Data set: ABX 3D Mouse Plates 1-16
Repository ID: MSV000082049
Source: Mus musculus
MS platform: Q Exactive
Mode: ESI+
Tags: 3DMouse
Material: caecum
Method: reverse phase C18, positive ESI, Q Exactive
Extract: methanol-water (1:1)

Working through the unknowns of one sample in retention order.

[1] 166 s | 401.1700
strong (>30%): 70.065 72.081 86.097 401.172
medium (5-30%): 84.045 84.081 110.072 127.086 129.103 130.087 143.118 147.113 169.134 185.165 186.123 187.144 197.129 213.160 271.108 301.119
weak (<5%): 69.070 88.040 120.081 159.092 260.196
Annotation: Fragments with one fitting formula: 147.113 C6H15N2O2+, 143.118 C7H15N2O+, 130.087 C6H12NO2+, 129.103 C6H13N2O+, 86.097 C5H12N+, 84.081 C5H10N+, 84.045 C4H6NO+, 72.081 C4H10N+, 70.065 C4H8N+. No confident formula. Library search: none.

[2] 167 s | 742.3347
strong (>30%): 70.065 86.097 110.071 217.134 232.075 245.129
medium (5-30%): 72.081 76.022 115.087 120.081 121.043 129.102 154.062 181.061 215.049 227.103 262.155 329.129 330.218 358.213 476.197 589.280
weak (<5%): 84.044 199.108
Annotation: Fragments with one fitting formula: 120.081 C8H10N+, 115.087 C5H11N2O+, 86.097 C5H12N+, 72.081 C4H10N+, 70.065 C4H8N+. No confident formula. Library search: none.

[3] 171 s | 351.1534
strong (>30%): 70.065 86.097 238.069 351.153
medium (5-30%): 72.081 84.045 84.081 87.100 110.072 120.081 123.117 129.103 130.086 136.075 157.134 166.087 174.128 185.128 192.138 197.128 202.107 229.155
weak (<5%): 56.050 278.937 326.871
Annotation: Fragments with one fitting formula: 174.128 C12H16N+, 129.103 C6H13N2O+, 123.117 C9H15+, 120.081 C8H10N+, 86.097 C5H12N+, 84.081 C5H10N+, 84.045 C4H6NO+, 72.081 C4H10N+, 70.065 C4H8N+. No confident formula. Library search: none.

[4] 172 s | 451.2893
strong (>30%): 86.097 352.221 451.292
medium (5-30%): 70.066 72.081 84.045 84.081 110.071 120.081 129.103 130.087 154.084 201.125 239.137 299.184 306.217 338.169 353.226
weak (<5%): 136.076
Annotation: Best ion formula, uncertain: C21H40N4NaO5+. (p = 0.80).
Peaks: 70.066 C4H8N+; 72.081 C4H10N+; 84.045 C4H6NO+; 84.081 C5H10N+; 86.097 C5H12N+; 110.071 C5H8N3+; 120.081 C8H10N+; 129.103 C6H13N2O+; 130.087 C6H12NO2+; 136.076 C8H10NO+; 154.084 C6H13NNaO2+; 201.125 C12H18NaO+; 306.217 C17H28N3O2+ (loss of C4H12NNaO3); 338.169 C14H25N3NaO5+ (loss of C7H15N); 352.221 C16H31N3NaO4+ (loss of C5H9NO); 451.292 C21H40N4NaO5+ (precursor)

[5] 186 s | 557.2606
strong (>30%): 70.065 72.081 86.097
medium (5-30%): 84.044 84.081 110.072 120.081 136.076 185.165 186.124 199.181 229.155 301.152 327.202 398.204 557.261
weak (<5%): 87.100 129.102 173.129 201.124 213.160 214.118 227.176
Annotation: Ion C28H37N4O8+, likely [M+H]+ of C28H36N4O8; structure open. This scan alone may not settle the call. (p = 0.88).
Structure candidates for C28H36N4O8 [M+H]+, most likely first: CC(C)C(NC(=O)C(N)CCC(=O)O)C(=O)NC(Cc1ccc(O)cc1)C(=O)NC(Cc1ccccc1)C(=O)O (in silico) (16%); other (84%)
Peaks: 70.065 C4H8N+; 72.081 C4H10N+; 84.044 C4H6NO+; 84.081 C5H10N+; 86.097 C5H12N+; 110.072 C5H8N3+; 120.081 C8H10N+; 129.102 C6H13N2O+; 136.076 C8H10NO+; 173.129 C8H17N2O2+; 185.165 C10H21N2O+; 186.124 C8H16N3O2+; 199.181 C11H23N2O+; 201.124 C9H17N2O3+; 213.160 C11H21N2O2+; 214.118 C9H16N3O3+; 227.176 C12H23N2O2+; 229.155 C11H21N2O3+; 398.204 C19H30N2O7+•; 557.261 C28H37N4O8+ (precursor)

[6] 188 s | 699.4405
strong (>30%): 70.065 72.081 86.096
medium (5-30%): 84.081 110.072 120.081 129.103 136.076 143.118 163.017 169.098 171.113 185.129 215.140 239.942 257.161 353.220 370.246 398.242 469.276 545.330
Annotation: Fragments with one fitting formula: 136.076 C8H10NO+, 129.103 C6H13N2O+, 120.081 C8H10N+, 86.096 C5H12N+, 84.081 C5H10N+, 72.081 C4H10N+, 70.065 C4H8N+. No confident formula. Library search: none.

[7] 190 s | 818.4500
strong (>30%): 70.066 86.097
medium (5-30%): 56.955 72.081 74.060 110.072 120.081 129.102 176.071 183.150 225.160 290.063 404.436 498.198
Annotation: Fragments with one fitting formula: 120.081 C8H10N+, 86.097 C5H12N+, 74.060 C3H8NO+, 72.081 C4H10N+, 70.066 C4H8N+. No confident formula. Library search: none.

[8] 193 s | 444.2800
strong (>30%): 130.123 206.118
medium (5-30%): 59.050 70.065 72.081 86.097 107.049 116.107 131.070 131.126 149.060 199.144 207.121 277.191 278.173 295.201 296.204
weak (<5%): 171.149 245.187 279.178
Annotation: Fragments with one fitting formula: 86.097 C5H12N+, 72.081 C4H10N+, 70.065 C4H8N+, 59.050 C3H7O+. No confident formula. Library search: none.
